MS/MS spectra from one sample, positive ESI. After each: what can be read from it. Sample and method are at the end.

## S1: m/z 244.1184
70.066 7 C4H8N+
72.081 10 C4H10N+
84.081 10 C5H10N+
86.097 44 C5H12N+
180.102 100 C10H14NO2+ (CH2O2 + H2O lost)
181.106 8
196.108 16
198.112 8
226.107 36 C11H16NO4+ (H2O lost)
244.119 19 C11H18NO5+ precursor
ID: Likely formula C11H17NO5 ([M+H]+, ion C11H18NO5+). Retention 98 s.

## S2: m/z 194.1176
58.066 16 C3H8N+
59.907 2
84.081 4 C5H10N+
94.065 3 C6H8N+
107.049 3 C7H7O+ (C4H9NO lost)
124.882 2
135.044 58 C8H7O2+ (C3H9N lost)
148.076 3 C9H10NO+ (C2H6O lost)
188.922 2
194.117 100 C11H16NO2+ precursor
ID: [M]+ of C11H16NO2; best candidate, uncertain: (4-carboxyphenyl)methyl-trimethylazanium, C[N+](C)(C)Cc1ccc(C(=O)O)cc1. Retention 99 s.
Chance of each structure for C11H16NO2 [M]+: 0.56 (4-carboxyphenyl)methyl-trimethylazanium, C[N+](C)(C)Cc1ccc(C(=O)O)cc1; 0.06 (3-carboxyphenyl)methyl-trimethylazanium, C[N+](C)(C)Cc1cccc(C(=O)O)c1; 0.38 not listed

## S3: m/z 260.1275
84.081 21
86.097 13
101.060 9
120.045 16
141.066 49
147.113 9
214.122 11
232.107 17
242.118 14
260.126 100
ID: Mass differences fit H2O to 242.118, CH2O2 to 214.122. Small ions: 101.060 C5H9O2+, 86.097 C5H12N+, 84.081 C5H10N+. Commonly read as 86.097 (leucine or isoleucine immonium), 84.081 (lysine or pipecolate immonium), though other structures fit. No formula scored well. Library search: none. Retention 93 s.

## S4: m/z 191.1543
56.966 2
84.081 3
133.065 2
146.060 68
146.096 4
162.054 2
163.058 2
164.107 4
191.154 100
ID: Small ions: 146.096 C10H12N+. No formula scored well. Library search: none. Retention 116 s.

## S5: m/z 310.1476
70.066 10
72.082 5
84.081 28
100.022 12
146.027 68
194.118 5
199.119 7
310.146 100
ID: Small ions: 84.081 C5H10N+, 70.066 C4H8N+. Commonly read as 84.081 (lysine or pipecolate immonium), though other structures fit. Ranked ion formulas (unconfirmed): C16H24NO3S+ (82% of fragment height). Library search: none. Retention 113 s.

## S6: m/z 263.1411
56.050 38 C3H6N+
61.011 12 C2H5S+
70.066 15 C4H8N+
84.081 14 C5H10N+
104.053 100 C4H10NS+
116.071 18 C5H10NO2+
120.081 11 C8H10N+
245.090 18
245.128 11
263.139 16
ID: Likely formula C11H22N2O3S ([M+H]+, ion C11H23N2O3S+). Class: Carboxylic acids and derivatives. Retention 101 s.
Chance of each structure for C11H22N2O3S [M+H]+: 0.30 methionylisoleucine, CCC(C)C(NC(=O)C(N)CCSC)C(=O)O; 0.17 Met-Leu, CSCCC(N)C(=O)NC(CC(C)C)C(=O)O; 0.53 not listed

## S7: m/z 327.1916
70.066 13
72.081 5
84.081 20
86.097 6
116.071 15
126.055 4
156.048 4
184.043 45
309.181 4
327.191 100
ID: Small ions: 126.055 C6H8NO2+, 116.071 C5H10NO2+, 86.097 C5H12N+, 84.081 C5H10N+, 72.081 C4H10N+, 70.066 C4H8N+. Commonly read as 84.081 (lysine or pipecolate immonium), 70.066 (proline immonium), though other structures fit. No formula scored well. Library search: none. Retention 122 s.

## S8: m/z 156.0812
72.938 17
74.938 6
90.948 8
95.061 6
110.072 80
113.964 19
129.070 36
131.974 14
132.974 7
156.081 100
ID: Ion formula probably C11H10N+. Retention 80 s.

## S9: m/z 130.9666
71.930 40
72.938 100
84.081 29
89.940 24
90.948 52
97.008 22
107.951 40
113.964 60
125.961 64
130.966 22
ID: Likely inorganic or metal-containing ion. Retention 104 s.

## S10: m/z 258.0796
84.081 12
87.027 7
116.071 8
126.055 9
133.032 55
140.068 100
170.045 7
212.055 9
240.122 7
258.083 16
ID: Small ions: 126.055 C6H8NO2+, 116.071 C5H10NO2+, 84.081 C5H10N+. No formula scored well. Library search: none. Retention 103 s.

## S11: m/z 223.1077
84.081 9 C5H10N+
101.060 9 C5H9O2+
123.055 13 C6H7N2O+
153.054 9 C8H9O3+ (C3H6N2 lost)
163.123 10
177.055 19 C10H9O3+ (CH6N2 lost)
180.102 20 C10H14NO2+ (HNCO lost)
195.065 48
205.050 9
223.108 100 C11H15N2O3+ precursor
ID: Ion formula probably C11H15N2O3+. Retention 98 s.

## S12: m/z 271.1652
55.055 5 C4H7+
62.962 5
64.013 5
70.066 7 C4H8N+
84.081 22 C5H10N+
135.998 7
136.075 9 C8H10NO+
158.045 6 C6H8NO4+
271.165 100 C13H23N2O4+ precursor
ID: Ion formula probably C13H23N2O4+. A better scan would help confirm this. Retention 85 s.

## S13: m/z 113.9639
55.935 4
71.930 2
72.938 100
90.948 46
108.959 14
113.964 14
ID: Reads as iron adduct ion (FeC2H4NO+). Retention 94 s.

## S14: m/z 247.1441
55.055 14 C4H7+
84.081 13 C5H10N+
86.097 17 C5H12N+
147.092 34 C9H11N2+
156.081 54 C11H10N+ (C3H9NO2 lost)
162.055 12 C9H8NO2+ (C5H11N lost)
170.061 15
174.091 20 C11H12NO+ (C3H7NO lost)
230.082 25
247.144 100 C14H19N2O2+ precursor
ID: Ion formula probably C14H19N2O2+. Retention 99 s.

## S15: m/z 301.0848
70.066 26 C4H8N+
84.081 17 C5H10N+
86.097 7 C5H12N+
126.055 8 C6H8NO2+
141.102 6 C7H13N2O+
142.087 6 C7H12NO2+
169.097 12 C8H13N2O2+
184.043 100 C8H10NO2S+
241.154 7
301.086 36 C12H17N2O5S+ precursor
ID: Ion formula probably C12H17N2O5S+. Retention 95 s.

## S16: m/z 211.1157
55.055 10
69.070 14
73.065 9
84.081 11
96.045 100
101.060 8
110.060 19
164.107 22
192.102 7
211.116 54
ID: Ion formula probably C11H16NO3+. What was isolated is the M+1 isotope of that ion. Retention 83 s.

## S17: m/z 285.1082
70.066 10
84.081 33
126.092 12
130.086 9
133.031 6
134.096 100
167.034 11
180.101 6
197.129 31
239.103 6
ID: Ranked ion formulas (unconfirmed): C12H17N2O6+ (84% of fragment height). The first would be C12H16N2O6 as [M+H]+. If C12H17N2O6+: fragments: 239.103 C11H15N2O4+, 197.129 C10H17N2O2+, 167.034 C8H7O4+, 134.096 C9H12N+, 130.086 C6H12NO2+, 126.092 C7H12NO+, 84.081 C5H10N+, 70.066 C4H8N+. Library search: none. Retention 103 s.

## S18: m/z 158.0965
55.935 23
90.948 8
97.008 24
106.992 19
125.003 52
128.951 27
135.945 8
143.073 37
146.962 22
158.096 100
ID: Composition C11H12N+; not identified further. May be an in-source fragment. Some main peaks are unassigned, so the spectrum may be mixed. Retention 107 s.

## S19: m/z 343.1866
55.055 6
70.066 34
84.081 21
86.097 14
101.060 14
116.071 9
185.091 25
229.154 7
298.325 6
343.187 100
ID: Small ions: 116.071 C5H10NO2+, 101.060 C5H9O2+, 86.097 C5H12N+, 84.081 C5H10N+, 70.066 C4H8N+. Commonly read as 86.097 (leucine or isoleucine immonium), 84.081 (lysine or pipecolate immonium), 70.066 (proline immonium), though other structures fit. No formula scored well. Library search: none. Retention 113 s.

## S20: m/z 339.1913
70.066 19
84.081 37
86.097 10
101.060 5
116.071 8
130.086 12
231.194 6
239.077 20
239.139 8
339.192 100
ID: Small ions: 130.086 C6H12NO2+, 116.071 C5H10NO2+, 101.060 C5H9O2+, 86.097 C5H12N+, 84.081 C5H10N+, 70.066 C4H8N+. Commonly read as 86.097 (leucine or isoleucine immonium), 84.081 (lysine or pipecolate immonium), 70.066 (proline immonium), though other structures fit. No formula scored well. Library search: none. Retention 121 s.

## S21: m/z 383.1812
70.066 19 C4H8N+
84.081 100 C5H10N+
86.097 10 C5H12N+
110.071 12
129.102 56 C6H13N2O+
130.086 69 C6H12NO2+
147.113 34 C6H15N2O2+
191.070 12 C11H11O3+
209.081 32 C11H13O4+
383.180 46 C18H27N2O7+ precursor
ID: Ion formula probably C18H27N2O7+. Class: Carboxylic acids and derivatives. Retention 112 s.

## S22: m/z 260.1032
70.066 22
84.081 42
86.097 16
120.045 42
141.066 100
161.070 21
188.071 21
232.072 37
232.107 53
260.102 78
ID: Mass differences fit C2H4 to 232.072. Small ions: 141.066 C6H9N2O2+, 84.081 C5H10N+, 70.066 C4H8N+. Commonly read as 84.081 (lysine or pipecolate immonium), 70.066 (proline immonium), though other structures fit. No formula scored well. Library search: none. Retention 82 s.

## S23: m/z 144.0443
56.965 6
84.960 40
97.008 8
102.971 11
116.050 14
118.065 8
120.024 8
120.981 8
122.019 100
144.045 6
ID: Ion formula probably C9H6NO+. A better scan would help confirm this. Retention 90 s.

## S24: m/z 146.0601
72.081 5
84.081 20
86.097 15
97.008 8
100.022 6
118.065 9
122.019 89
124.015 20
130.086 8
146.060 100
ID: Ion formula probably C9H8NO+. This spectrum alone may not be enough to confirm it. Some main peaks are unassigned, so the spectrum may be mixed. Retention 120 s.

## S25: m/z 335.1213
50.955 5
70.066 8 C4H8N+
84.081 20 C5H10N+
127.039 10 C6H7O3+
275.100 24 C12H16N2NaO4+ (C2H4O2 lost)
335.121 100 C14H20N2NaO6+ precursor
ID: Ion formula probably C14H20N2NaO6+. Another ion of the same compound would help confirm this. Retention 99 s.

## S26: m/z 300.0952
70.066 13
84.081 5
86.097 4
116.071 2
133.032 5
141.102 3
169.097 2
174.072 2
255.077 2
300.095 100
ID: Small ions: 116.071 C5H10NO2+, 86.097 C5H12N+, 84.081 C5H10N+, 70.066 C4H8N+. Commonly read as 86.097 (leucine or isoleucine immonium), 84.081 (lysine or pipecolate immonium), 70.066 (proline immonium), though other structures fit. No formula scored well. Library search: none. Retention 86 s.

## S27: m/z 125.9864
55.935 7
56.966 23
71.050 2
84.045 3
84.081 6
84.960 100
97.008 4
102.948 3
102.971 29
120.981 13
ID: Reads as calcium adduct ion (CaC3H4NO2+). Retention 108 s.

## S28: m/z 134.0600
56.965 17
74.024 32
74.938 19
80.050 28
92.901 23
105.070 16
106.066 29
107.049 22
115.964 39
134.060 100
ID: Likely formula C8H7NO ([M+H]+, ion C8H8NO+). Retention 85 s.

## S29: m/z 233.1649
70.066 5 C4H8N+
73.008 4
74.061 20 C3H8NO+
84.081 17 C5H10N+
86.097 12 C5H12N+
121.011 4
132.103 4
133.077 4 C8H9N2+
191.935 4
233.165 100 C14H21N2O+ precursor
ID: Likely formula C14H20N2O ([M+H]+, ion C14H21N2O+). Retention 121 s.
Chance of each structure for C14H20N2O [M+H]+: 0.10 Cc1cccc(C)c1NC(=O)C1CCCCN1; 0.04 Pyrrocaine, Cc1cccc(C)c1NC(=O)CN1CCCC1; 0.86 not listed

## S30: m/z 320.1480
55.055 13 C4H7+
70.066 20 C4H8N+
84.081 24 C5H10N+
86.097 13 C5H12N+
101.060 22 C5H9O2+
188.070 11
202.086 28 C12H12NO2+
220.096 17 C12H14NO3+
277.129 31
320.148 100 C17H22NO5+ precursor
ID: Ion formula probably C17H22NO5+. Retention 116 s.

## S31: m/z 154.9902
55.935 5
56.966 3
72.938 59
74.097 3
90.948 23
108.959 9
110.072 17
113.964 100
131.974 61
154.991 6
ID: Likely inorganic or metal-containing ion. Retention 105 s.

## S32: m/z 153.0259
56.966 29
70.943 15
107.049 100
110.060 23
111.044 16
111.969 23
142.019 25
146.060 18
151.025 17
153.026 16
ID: Small ions: 107.049 C7H7O+. No formula scored well. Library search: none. Retention 91 s.

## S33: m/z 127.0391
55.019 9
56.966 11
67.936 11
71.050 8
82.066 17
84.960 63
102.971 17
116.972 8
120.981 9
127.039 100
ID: Ion formula probably C6H7O3+. A better scan would help confirm this. Retention 112 s.

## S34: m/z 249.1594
69.071 5
78.931 5
84.081 23 C5H10N+
101.060 8 C5H9O2+
107.049 6 C7H7O+
149.071 13 C8H9N2O+
156.081 10 C11H10N+ (C3H11NO2 lost)
157.084 30
231.083 14
249.159 100 C14H21N2O2+ precursor
ID: Ion formula probably C14H21N2O2+. Another ion of the same compound would help confirm this. Retention 83 s.

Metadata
Source: Rattus norvegicus
MS platform: Q Exactive
Study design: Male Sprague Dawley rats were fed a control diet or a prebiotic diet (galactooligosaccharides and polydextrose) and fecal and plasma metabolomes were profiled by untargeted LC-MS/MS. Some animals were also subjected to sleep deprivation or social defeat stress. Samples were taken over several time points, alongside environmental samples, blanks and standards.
This injection: material: feces; time: time point 1; latitude and longitude as deposited: 42.06 N, 87.67 W; extract: methanol-water methanol-water (1:1); method: C18 reverse phase, positive mode, Q Exactive; treatment: control diet; strain: Sprague Dawley
Study: ONR Primary - Stool and Plasma
Accession: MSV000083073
